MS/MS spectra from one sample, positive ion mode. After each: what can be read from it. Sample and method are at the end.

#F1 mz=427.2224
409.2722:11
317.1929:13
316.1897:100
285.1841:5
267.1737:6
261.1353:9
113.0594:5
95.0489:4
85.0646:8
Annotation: Tentative formulas, best first: C24H31N2O5+ (76% of fragment height). Small ions: 85.0646 C5H9O+. tR 5.0 min.

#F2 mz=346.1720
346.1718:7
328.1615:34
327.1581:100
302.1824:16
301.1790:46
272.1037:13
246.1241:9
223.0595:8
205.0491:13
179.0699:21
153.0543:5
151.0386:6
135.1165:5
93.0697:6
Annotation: Small ions: 153.0543 C8H9O3+, 93.0697 C7H9+. tR 5.2 min.

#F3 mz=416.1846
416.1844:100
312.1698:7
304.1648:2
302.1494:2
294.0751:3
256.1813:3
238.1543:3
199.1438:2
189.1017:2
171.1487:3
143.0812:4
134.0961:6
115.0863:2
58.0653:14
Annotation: Tentative formulas, best first: C18H30N3O6S+ (88% of fragment height). Small ions: 171.1487 C9H19N2O+, 143.0812 C6H11N2O2+, 134.0961 C9H12N+, 115.0863 C5H11N2O+, 58.0653 C3H8N+. tR 4.8 min.

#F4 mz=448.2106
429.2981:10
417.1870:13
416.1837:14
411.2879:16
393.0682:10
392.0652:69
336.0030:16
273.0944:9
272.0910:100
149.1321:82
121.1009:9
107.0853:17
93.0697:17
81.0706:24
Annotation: Precursor loses CH4O to 416.1837. Small ions: 149.1321 C11H17+, 107.0853 C8H11+, 93.0697 C7H9+. tR 5.0 min.

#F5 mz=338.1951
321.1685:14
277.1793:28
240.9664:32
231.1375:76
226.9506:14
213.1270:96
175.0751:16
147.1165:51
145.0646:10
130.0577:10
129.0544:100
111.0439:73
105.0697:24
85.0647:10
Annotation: Tentative composition C18H28NO5+. Confidence 0.83. tR 5.1 min.
Peak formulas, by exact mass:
- 321.1685 = C18H25O5+ loss of NH3
- 277.1793 = C17H25O3+ loss of CH3NO2
- 231.1375 = C15H19O2+
- 213.1270 = C15H17O+
- 175.0751 = C11H11O2+
- 145.0646 = C10H9O+
- 129.0544 = C6H9O3+
- 111.0439 = C6H7O2+
- 105.0697 = C8H9+
- 85.0647 = C5H9O+

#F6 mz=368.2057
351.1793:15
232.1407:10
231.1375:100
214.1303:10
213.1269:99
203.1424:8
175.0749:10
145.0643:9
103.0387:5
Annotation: C19H30NO6+; most likely C19H26O6 as [M+NH4]+. No structure assigned. tR 4.8 min.

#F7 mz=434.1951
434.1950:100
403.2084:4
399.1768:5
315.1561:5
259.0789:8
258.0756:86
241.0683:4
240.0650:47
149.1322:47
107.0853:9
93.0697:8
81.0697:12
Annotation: Tentative composition C26H28NO5+. Confidence 0.59. tR 4.4 min.
Peak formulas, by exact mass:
- 434.1950 = C26H28NO5+ (precursor)
- 258.0756 = C14H12NO4+
- 240.0650 = C14H10NO3+
- 149.1322 = C11H17+
- 107.0853 = C8H11+
- 93.0697 = C7H9+
- 81.0697 = C6H9+

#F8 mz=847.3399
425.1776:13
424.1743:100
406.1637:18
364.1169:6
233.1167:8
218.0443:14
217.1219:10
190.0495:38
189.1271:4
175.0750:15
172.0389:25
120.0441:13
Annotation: Tentative composition C48H51N2O12+. Another ion of the same compound would help confirm this. Confidence 0.62. tR 4.8 min.
Peak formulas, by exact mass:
- 424.1743 = C24H26NO6+
- 406.1637 = C24H24NO5+
- 364.1169 = C21H18NO5+
- 233.1167 = C14H17O3+
- 218.0443 = C11H8NO4+
- 217.1219 = C14H17O2+
- 190.0495 = C10H8NO3+
- 189.1271 = C13H17O+
- 175.0750 = C11H11O2+
- 172.0389 = C10H6NO2+
- 120.0441 = C7H6NO+

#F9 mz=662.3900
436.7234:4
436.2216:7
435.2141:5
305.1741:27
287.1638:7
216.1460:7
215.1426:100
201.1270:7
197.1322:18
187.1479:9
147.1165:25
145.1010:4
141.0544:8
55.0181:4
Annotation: Tentative composition C37H52N5O6+. Confidence 0.59. tR 4.7 min.
Peak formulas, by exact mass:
- 436.2216 = C25H30N3O4+
- 305.1741 = C18H25O4+
- 287.1638 = C18H23O3+
- 215.1426 = C15H19O+
- 201.1270 = C14H17O+
- 197.1322 = C15H17+
- 187.1479 = C14H19+
- 145.1010 = C11H13+
- 141.0544 = C7H9O3+
- 55.0181 = C3H3O+

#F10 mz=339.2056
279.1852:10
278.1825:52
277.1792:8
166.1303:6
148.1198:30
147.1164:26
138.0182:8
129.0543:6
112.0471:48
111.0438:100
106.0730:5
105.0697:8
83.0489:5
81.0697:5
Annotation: Tentative composition C21H27N2O2+. Confidence 0.83. tR 4.9 min.
Peak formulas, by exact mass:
- 111.0438 = C6H7O2+
- 105.0697 = C8H9+
- 83.0489 = C5H7O+
- 81.0697 = C6H9+

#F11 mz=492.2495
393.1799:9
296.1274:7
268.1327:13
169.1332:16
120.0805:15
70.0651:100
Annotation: Small ions: 169.1332 C9H17N2O+, 120.0805 C8H10N+, 70.0651 C4H8N+. Possible markers: 70.0651 (proline immonium). tR 4.9 min.

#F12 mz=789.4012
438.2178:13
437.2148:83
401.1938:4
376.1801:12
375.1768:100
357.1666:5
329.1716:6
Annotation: Tentative composition C40H62NaO14+. Confidence 0.61. tR 4.4 min.
Peak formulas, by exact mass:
- 375.1768 = C19H28NaO6+
- 357.1666 = C19H26NaO5+
- 329.1716 = C18H26NaO4+

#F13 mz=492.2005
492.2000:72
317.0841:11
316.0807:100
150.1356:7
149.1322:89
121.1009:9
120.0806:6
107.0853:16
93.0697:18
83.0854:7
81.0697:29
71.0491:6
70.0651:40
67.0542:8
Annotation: Small ions: 149.1322 C11H17+, 120.0806 C8H10N+, 107.0853 C8H11+, 93.0697 C7H9+, 83.0854 C6H11+, 81.0697 C6H9+, 71.0491 C4H7O+, 70.0651 C4H8N+, 67.0542 C5H7+. Possible markers: 70.0651 (proline immonium). tR 4.9 min.

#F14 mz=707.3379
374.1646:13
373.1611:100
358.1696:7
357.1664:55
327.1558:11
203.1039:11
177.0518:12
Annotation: Tentative composition C38H52NaO11+. Likely class: Naphthopyrans. Confidence 0.74. tR 4.8 min.
Peak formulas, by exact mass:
- 373.1611 = C19H26NaO6+
- 357.1664 = C19H26NaO5+
- 327.1558 = C18H24NaO4+
- 203.1039 = C11H16NaO2+
- 177.0518 = C8H10NaO3+

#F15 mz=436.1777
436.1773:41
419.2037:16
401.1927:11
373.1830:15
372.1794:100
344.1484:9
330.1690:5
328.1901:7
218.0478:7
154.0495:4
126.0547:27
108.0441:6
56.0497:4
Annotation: Tentative formulas, best first: C22H30NO6S+ (81% of fragment height). Assuming C22H30NO6S+: assigned ions: 372.1794 C21H26NO5+, 344.1484 C19H22NO5+, 330.1690 C19H24NO4+, 328.1901 C20H26NO3+, 218.0478 C8H12NO4S+, 154.0495 C7H8NO3+, 126.0547 C6H8NO2+, 108.0441 C6H6NO+, 56.0497 C3H6N+. tR 4.9 min.

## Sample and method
Source: Alternaria
Mass spectrometer: Q Exactive
Run details: material: fungal culture extract; time: 3 weeks; extract: ethyl acetate; method: C18 reverse phase, positive ESI, Q Exactive
Title: Chemical and Genetic Fungal Diversity
Keywords: LCMS, ALTERNARIA
Accession: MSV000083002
